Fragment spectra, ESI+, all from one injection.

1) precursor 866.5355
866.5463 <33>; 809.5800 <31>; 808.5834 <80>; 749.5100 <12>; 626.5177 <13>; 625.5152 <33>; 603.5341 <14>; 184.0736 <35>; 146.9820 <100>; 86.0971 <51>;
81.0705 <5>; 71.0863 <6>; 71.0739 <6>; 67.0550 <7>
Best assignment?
Small ions: 86.0971 C5H12N+, 81.0705 C6H9+, 71.0863 C5H11+, 67.0550 C5H7+. Retention time: 552 s.

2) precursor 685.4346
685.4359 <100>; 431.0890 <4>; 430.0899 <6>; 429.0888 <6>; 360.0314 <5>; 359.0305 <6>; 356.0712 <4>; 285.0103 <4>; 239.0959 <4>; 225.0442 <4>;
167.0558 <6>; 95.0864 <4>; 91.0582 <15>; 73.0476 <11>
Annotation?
Likely siloxane background ion. This scan alone may not settle the call. Retention time: 549 s.

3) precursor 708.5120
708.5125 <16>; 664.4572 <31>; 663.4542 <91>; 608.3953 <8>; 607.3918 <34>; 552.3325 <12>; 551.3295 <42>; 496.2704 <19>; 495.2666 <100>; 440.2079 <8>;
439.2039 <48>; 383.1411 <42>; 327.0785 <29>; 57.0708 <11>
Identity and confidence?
Neutral losses: C2H7N to 663.4542. Small ions: 57.0708 C4H9+. Retention time: 548 s.

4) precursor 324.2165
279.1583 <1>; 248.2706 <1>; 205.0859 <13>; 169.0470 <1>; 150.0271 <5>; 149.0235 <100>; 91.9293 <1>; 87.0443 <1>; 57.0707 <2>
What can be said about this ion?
[M+NH4]+ of C18H26O4; a weak lead is 2-O-(3-methylbutyl) 1-O-pentyl benzene-1,2-dicarboxylate, CCCCCOC(=O)c1ccccc1C(=O)OCCC(C)C or something close to it. Class: Benzene and substituted derivatives. Retention time: 551 s.
Peak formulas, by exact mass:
- m/z 149.0235 C8H5O3+

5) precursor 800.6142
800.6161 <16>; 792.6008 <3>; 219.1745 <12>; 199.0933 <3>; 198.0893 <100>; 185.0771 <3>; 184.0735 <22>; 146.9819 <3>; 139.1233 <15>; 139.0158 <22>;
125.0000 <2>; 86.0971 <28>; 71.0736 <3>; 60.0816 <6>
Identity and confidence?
[M]+ of C45H87NO8P; a weak lead is CCCCCCCCC=CCCCCCCCC(=O)OCC(COP(=O)(OC)OCC[N+](C)(C)C)OC(=O)CCCCCCCC=CCCCCCCCC or something close to it. Class: Glycerophospholipids. Retention time: 549 s.
Peak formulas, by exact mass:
- m/z 60.0816 C3H10N+
- m/z 86.0971 C5H12N+
- m/z 139.0158 C3H8O4P+
- m/z 184.0735 C5H15NO4P+
- m/z 198.0893 C6H17NO4P+
- m/z 219.1745 C15H23O+
- m/z 800.6161 C45H87NO8P+ (precursor)
Candidates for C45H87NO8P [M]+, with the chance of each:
- CCCCCCCCC=CCCCCCCCC(=O)OCC(COP(=O)(OC)OCC[N+](C)(C)C)OC(=O)CCCCCCCC=CCCCCCCCC 59%
- something else 41%

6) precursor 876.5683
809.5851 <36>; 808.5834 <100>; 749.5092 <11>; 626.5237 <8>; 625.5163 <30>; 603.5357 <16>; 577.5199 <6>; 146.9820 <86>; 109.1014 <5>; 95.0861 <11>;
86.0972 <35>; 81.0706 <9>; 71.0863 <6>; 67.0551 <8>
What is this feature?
Small ions: 109.1014 C8H13+, 95.0861 C7H11+, 86.0972 C5H12N+, 81.0706 C6H9+, 71.0863 C5H11+, 67.0551 C5H7+. Retention time: 553 s.

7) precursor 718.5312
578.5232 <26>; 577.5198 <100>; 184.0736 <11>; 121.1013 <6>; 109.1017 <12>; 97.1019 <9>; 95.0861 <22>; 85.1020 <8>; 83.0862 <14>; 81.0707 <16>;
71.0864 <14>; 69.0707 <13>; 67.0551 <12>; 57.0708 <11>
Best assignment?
Tentative composition C35H76NO13+. This spectrum alone may not be enough to confirm it. Retention time: 546 s.

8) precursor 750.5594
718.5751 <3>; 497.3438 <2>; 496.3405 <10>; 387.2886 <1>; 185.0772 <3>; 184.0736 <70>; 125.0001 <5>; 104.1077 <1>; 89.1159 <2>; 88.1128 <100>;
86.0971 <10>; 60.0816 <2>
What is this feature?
Small ions: 88.1128 C5H14N+, 86.0971 C5H12N+. Retention time: 546 s.

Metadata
Source: Homo sapiens
Extract: chloroform/methanol (2:1)
Material: plasma
Data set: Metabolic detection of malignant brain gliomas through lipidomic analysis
